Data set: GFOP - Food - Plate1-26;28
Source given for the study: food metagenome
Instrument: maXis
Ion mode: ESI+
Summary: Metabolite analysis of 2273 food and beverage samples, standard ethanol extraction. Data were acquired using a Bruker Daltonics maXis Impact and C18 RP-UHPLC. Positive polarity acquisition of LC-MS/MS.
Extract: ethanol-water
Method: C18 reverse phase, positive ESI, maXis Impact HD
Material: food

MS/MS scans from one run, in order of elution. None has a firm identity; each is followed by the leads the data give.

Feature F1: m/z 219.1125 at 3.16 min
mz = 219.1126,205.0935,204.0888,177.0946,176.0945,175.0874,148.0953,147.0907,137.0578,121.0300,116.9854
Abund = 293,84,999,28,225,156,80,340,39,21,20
assignment = C12H15N2O2+ (precursor),-,C11H12N2O2+•,-,C10H12N2O+•,-,-,C9H11N2+,-,-,-
-> C12H15N2O2+; most likely C12H14N2O2 as [M+H]+. No structure assigned.

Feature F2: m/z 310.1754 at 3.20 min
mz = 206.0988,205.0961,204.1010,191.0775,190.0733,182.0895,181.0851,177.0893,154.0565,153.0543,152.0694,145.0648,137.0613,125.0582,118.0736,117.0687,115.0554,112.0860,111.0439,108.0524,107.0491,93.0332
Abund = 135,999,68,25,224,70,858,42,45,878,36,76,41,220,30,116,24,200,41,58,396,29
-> By mass alone: 153.0543 C8H9O3+, 112.0860 C5H10N3+, 107.0491 C7H7O+. Tentative formulas, best first: C15H24N3O4+, score 0.18. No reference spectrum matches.

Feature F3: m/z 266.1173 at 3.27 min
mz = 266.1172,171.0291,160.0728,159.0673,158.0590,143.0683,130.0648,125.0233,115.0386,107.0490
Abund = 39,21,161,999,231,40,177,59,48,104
assignment = C17H16NO2+ (precursor),-,-,C10H9NO+•,C10H8NO+,-,C9H8N+,-,-,C7H7O+
-> C17H16NO2+; most likely C17H15NO2 as [M+H]+. No structure assigned.
